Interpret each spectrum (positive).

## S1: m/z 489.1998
95.086;1 "C7H11+",137.133;5 "C10H17+",149.023;13 "C8H5O3+",150.026;2,154.158;1 "C10H20N+",166.050;4 "C8H8NO3+",171.005;2,178.049;1 "C9H8NO3+",204.979;1,222.992;1,241.002;1,259.012;1,284.162;1 "C16H23NNaO2+",302.174;1 "C18H24NO3+",303.178;1,319.201;1 "C18H27N2O3+",327.090;1,334.006;1,352.012;2,369.043;1,370.024;2,388.033;3,389.039;1,405.059;1,486.192;1,486.690;1,489.199;100 "C26H30N2NaO6+ precursor"
Interpretation: Ion C26H30N2NaO6+, likely [M+Na]+ of C26H30N2O6; structure open. This ion alone may not settle the call. Confidence 0.87. tR 4.8 min.

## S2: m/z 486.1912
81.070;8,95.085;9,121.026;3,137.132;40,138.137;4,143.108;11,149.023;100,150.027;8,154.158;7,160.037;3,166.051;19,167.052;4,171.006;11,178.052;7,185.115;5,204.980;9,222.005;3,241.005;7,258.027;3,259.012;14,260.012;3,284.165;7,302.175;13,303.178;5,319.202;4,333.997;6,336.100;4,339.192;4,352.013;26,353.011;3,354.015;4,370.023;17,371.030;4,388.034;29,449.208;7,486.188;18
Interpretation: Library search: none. No confident formula. By mass alone: 154.158 C10H20N+, 137.132 C10H17+, 81.070 C6H9+. tR 4.8 min.

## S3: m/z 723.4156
89.059;2 "C4H9O2+",121.075;2,125.101;1,133.085;3 "C6H13O3+",145.086;1 "C7H13O3+",160.079;1,166.087;1,177.110;2,197.118;1,199.133;13 "C11H19O3+",200.137;1,215.127;10 "C11H19O4+",216.132;1,225.148;1 "C13H21O3+",241.144;1 "C13H21O4+",259.154;2 "C13H23O5+",511.185;1,569.323;1,706.413;1,720.403;1,720.912;1,721.408;1,723.414;100
Interpretation: Tentative composition C35H63O15+. This scan alone may not settle the call. Confidence 0.69. tR 4.9 min.

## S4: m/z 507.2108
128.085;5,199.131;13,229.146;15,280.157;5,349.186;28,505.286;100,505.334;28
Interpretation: Tentative composition C26H32N2NaO7+. This ion alone may not settle the call. Some main peaks are unassigned, so the spectrum may be mixed. tR 5.0 min.

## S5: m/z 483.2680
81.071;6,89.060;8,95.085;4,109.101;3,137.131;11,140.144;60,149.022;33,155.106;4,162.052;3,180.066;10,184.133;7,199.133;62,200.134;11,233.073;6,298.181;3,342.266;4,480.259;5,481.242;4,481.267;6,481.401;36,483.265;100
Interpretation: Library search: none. No confident formula. By mass alone: 140.144 C9H18N+, 109.101 C8H13+, 95.085 C7H11+, 89.060 C4H9O2+. tR 5.0 min.

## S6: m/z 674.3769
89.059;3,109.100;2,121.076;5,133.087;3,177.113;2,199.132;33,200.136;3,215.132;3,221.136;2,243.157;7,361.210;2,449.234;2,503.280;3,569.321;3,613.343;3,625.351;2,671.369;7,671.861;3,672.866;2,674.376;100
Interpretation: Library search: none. No confident formula. By mass alone: 121.076 C7H9N2+, 89.059 C4H9O2+. tR 5.0 min.

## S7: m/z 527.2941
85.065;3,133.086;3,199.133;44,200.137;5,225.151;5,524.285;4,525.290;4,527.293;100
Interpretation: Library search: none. No confident formula. By mass alone: 133.086 C6H13O3+, 85.065 C5H9O+. tR 5.1 min.

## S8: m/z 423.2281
77.038;2,81.070;5 "C6H9+",95.085;9 "C7H11+",105.033;43 "C7H5O+",106.037;4,109.101;1,121.028;1,122.060;11 "C7H8NO+",134.060;2,137.132;33 "C10H17+",138.135;4,148.039;3,149.023;100 "C8H5O3+",150.026;9,154.159;12 "C10H20N+",155.162;1,160.039;1,166.050;26 "C8H8NO3+",167.053;2,178.050;7 "C9H8NO3+",252.065;2,258.184;4 "C17H24NO+",284.164;2,301.192;1,302.175;10 "C18H24NO3+",303.178;2,405.217;11 "C25H29N2O3+",406.221;3,423.228;10 "C25H31N2O4+ precursor"
Interpretation: Ion C25H31N2O4+, likely [M+H]+ of C25H30N2O4; structure open. Likely class: Benzene and substituted derivatives. Confidence 0.90. tR 5.2 min.

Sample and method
Source given for the study: Marine Sediment
MS platform: impact
Sample: method: C18 RP-UHPLC, positive mode, Bruker maXis Impact; material: marine reef sediment; extract: 50% methanol
Dataset: SEED Sediment Samples Dec 2018
Tags: Marine Sediment, Reef, Soil
